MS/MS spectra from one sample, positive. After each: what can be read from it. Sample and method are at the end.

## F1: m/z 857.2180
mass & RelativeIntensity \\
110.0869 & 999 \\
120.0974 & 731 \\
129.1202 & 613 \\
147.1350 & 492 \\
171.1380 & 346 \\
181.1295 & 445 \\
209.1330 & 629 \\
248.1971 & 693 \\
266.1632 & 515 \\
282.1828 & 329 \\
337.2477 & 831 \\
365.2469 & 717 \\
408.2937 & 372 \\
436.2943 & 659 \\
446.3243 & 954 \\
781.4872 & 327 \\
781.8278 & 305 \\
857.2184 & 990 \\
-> Low-mass fragments fit 171.1380 C10H19O2+. tR 331 s.

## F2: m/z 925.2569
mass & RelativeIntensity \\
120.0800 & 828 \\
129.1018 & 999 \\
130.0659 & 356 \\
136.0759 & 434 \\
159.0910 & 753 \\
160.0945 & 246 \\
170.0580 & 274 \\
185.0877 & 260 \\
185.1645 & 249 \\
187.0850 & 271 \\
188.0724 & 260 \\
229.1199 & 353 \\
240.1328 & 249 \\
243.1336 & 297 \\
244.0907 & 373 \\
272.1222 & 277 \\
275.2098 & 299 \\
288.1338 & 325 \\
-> Low-mass fragments fit 159.0910 C10H11N2+, 136.0759 C8H10NO+, 120.0800 C8H10N+. tR 364 s.

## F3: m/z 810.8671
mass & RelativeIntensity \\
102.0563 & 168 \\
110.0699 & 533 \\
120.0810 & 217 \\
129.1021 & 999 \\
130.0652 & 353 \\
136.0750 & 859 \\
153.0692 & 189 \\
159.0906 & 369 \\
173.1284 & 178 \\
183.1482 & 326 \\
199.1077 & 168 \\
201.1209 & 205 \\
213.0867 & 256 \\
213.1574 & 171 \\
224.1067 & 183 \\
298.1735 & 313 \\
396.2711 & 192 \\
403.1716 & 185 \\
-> Low-mass fragments fit 159.0906 C10H11N2+, 130.0652 C9H8N+, 120.0810 C8H10N+. tR 391 s.

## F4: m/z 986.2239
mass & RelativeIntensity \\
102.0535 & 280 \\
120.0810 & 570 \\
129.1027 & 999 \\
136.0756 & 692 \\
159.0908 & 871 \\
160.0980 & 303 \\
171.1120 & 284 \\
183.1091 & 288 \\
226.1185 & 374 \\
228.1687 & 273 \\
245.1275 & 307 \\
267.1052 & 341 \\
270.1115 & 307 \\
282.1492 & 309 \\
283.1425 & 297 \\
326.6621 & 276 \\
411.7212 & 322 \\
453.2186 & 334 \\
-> Low-mass fragments fit 159.0908 C10H11N2+, 129.1027 C6H13N2O+, 120.0810 C8H10N+, 102.0535 C4H8NO2+. tR 391 s.

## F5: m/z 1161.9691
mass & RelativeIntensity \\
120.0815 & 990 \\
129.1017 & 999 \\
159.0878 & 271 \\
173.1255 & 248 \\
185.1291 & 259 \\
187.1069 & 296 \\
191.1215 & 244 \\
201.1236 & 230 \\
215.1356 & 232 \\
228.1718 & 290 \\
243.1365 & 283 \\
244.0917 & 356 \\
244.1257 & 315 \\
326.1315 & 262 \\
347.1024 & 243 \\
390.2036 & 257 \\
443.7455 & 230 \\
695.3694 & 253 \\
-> Low-mass fragments fit 120.0815 C8H10N+. tR 393 s.

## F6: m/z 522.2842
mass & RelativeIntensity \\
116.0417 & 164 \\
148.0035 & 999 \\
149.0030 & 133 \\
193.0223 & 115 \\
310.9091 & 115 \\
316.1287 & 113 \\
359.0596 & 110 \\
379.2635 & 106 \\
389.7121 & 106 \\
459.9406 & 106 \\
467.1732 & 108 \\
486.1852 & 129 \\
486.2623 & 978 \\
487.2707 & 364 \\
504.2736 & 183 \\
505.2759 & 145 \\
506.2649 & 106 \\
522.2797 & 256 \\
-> Tentatively Taurodeoxycholic acid, CC(CCC(=O)NCCS(=O)(=O)O)C1CCC2C3CCC4CC(O)CCC4(C)C3CC(O)C12C (C26H45NO6S, [M+Na]+). Likely class: Steroids and steroid derivatives. (p = 0.58). tR 396 s.
Chance of each structure for C26H45NO6S [M+Na]+: Taurodeoxycholic acid, CC(CCC(=O)NCCS(=O)(=O)O)C1CCC2C3CCC4CC(O)CCC4(C)C3CC(O)C12C 0.58 | Taurochenodeoxycholic acid, CC(CCC(=O)NCCS(=O)(=O)O)C1CCC2C3C(O)CC4CC(O)CCC4(C)C3CCC12C 0.03 | none of these 0.39
Peak formulas, by exact mass: m/z 522.2797 C26H45NNaO6S+ (precursor) | m/z 506.2649 C26H43NaO6S+• | m/z 504.2736 C26H43NNaO5S+ | m/z 149.0030 C6H6NaOS+

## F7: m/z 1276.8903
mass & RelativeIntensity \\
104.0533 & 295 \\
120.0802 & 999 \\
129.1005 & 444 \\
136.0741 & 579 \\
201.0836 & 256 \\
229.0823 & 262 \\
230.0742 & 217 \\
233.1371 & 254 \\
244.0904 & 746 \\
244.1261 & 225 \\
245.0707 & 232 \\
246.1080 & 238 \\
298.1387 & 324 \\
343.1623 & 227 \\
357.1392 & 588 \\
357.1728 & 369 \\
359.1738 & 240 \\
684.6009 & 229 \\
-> Ion formula probably C64H118N13O13+. (p = 0.59). tR 423 s.
Chance of each structure for C64H114N12O13 [M+NH4]+: CC=CCC(C)C(O)C1C(=O)NC(CC)C(=O)N(C)CC(=O)N(C)C(CC(C)C)C(=O)NC(C(C)C)C(=O)N(C)C(CC(C)C)C(=O)NC(C)C(=O)NC(CCC(N)=O)C(=O)N(C)C(CC(C)C)C(=O)N(C)C(CC(C)C)C(=O)N(C)C(C(C)C)C(=O)N1C 0.15 | none of these 0.85
Peak formulas, by exact mass: m/z 120.0802 C8H10N+

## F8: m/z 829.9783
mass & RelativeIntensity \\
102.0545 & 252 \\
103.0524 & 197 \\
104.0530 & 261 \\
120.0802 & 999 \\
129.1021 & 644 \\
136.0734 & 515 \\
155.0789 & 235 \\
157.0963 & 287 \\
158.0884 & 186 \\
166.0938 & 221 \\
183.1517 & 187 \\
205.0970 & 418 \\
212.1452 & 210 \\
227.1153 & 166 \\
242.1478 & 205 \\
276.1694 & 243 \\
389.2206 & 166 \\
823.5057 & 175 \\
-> Low-mass fragments fit 120.0802 C8H10N+, 102.0545 C4H8NO2+. tR 460 s.

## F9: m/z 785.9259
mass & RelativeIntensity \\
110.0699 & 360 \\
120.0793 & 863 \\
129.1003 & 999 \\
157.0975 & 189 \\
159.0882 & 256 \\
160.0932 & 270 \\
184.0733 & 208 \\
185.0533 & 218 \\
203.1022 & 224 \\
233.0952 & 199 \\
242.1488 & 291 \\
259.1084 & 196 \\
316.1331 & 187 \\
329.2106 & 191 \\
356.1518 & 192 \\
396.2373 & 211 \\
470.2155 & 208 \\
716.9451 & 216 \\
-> No confident match or formula. tR 481 s.

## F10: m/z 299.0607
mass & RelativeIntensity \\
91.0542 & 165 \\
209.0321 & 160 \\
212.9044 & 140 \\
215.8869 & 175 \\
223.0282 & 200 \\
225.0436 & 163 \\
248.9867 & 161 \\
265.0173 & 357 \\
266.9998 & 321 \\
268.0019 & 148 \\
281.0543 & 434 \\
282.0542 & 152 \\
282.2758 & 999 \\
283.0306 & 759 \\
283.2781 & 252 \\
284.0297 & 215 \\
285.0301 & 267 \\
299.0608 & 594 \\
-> Low-mass fragments fit 91.0542 C7H7+. tR 504 s.

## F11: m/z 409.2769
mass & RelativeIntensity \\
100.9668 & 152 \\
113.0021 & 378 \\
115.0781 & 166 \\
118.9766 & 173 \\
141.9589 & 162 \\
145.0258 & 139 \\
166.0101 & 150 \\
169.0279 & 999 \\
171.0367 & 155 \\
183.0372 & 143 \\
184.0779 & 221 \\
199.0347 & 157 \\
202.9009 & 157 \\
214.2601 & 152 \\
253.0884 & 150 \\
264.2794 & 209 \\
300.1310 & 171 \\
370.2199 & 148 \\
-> No annotation. tR 737 s.

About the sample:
Species: Homo sapiens
Instrument: maXis
Material: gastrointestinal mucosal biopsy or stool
Method: aqueous extract, maXis
Project: Human dataset
